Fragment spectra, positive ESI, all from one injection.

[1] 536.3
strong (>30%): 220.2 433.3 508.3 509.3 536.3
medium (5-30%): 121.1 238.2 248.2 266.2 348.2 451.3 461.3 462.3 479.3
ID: Likely formula C28H45N3O7 ([M+H]+, ion C28H46N3O7+). (p = 0.81). RT = 5.7 min.
Ranked candidates for C28H45N3O7 [M+H]+: C#CCCCC1OC(=O)CNC(=O)C(C(C)CC)NC(=O)C(C(C)C)OC(=O)C(C(C)C)NC(=O)C1(C)C: 0.12; not listed: 0.88

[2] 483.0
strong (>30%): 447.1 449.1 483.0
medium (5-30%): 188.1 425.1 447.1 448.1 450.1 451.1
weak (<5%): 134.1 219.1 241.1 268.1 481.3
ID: [M+Na]+ of C20H23Cl3N2O2S; best candidate, uncertain: Barbamide, COC(=CC(=O)N(C)C(Cc1ccccc1)c1nccs1)CC(C)C(Cl)(Cl)Cl. (p = 0.60). RT = 6.8 min.
Ranked candidates for C20H23Cl3N2O2S [M+Na]+: Barbamide, COC(=CC(=O)N(C)C(Cc1ccccc1)c1nccs1)CC(C)C(Cl)(Cl)Cl: 0.60; not listed: 0.40

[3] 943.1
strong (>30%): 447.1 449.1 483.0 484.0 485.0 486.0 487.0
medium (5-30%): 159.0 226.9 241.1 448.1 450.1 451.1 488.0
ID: Ion formula probably C40H46Cl6N4NaO4S2+. (p = 0.80). RT = 6.9 min

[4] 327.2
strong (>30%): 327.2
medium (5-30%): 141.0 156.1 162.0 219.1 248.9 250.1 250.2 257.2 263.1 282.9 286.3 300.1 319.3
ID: Ion formula probably C19H28NaO3+. This ion alone may not settle the call. RT = 7.2 min

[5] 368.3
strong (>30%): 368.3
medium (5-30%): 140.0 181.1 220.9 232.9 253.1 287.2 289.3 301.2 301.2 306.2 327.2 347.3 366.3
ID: Ion formula probably C23H39NNaO+. This ion alone may not settle the call. RT = 9.0 min

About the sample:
Source: Cyanobacteria
Instrument: maXis
Study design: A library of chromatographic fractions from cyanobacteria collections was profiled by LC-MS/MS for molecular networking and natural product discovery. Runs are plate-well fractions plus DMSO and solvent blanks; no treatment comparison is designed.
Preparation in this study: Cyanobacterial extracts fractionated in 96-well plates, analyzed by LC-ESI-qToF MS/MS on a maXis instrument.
Method: LC-ESI-qToF MS/MS, maXis
Data set: Cyanobacteria
